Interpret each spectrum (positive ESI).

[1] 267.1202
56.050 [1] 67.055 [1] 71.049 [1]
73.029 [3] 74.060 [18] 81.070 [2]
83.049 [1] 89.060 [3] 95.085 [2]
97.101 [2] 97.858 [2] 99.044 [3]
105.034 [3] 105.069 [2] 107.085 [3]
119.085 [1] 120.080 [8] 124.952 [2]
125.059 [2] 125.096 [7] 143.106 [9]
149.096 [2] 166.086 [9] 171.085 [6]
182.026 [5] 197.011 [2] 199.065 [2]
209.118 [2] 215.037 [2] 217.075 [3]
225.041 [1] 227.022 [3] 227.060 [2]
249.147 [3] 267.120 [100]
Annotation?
Low-mass fragments fit 120.080 C8H10N+, 119.085 C9H11+, 107.085 C8H11+, 105.069 C8H9+, 97.101 C7H13+, 95.085 C7H11+, 89.060 C4H9O2+, 81.070 C6H9+, 74.060 C3H8NO+, 73.029 C3H5O2+, 67.055 C5H7+, 56.050 C3H6N+. Often a marker: 120.080 (phenylalanine immonium), 89.060 (polyethylene glycol unit); isomers are possible. RT 62 s.

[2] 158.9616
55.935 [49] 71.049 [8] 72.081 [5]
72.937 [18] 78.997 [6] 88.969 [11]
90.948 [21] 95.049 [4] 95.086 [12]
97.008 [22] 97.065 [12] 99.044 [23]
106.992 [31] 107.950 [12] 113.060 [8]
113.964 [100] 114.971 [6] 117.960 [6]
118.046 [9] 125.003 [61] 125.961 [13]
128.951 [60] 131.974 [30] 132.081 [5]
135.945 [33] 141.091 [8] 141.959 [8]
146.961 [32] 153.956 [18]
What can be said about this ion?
Likely inorganic or metal-containing ion. (p = 0.80). RT 61 s.

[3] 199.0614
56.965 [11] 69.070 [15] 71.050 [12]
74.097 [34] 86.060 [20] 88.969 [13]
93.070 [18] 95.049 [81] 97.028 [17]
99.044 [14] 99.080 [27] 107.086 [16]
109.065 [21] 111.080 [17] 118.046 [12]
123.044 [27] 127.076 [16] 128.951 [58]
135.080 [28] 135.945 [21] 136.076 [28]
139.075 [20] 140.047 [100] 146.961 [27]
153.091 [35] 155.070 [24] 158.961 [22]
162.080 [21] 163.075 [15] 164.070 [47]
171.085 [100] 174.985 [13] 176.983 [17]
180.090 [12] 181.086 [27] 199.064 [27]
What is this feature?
Best ion formula, uncertain: C9H11O5+. This scan alone may not settle the call. Much of the strong signal is not assigned to this ion. RT 62 s.

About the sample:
Species: Homo sapiens
Instrument: Q Exactive
Study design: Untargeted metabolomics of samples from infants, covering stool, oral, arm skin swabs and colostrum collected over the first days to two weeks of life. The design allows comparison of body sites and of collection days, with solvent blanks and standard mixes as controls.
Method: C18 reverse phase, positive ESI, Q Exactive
Time: day 5
Extract: ethanol-water (9:1)
Material: arm skin swab
Tags: SEED, untargeted metabolomics, fecal
MassIVE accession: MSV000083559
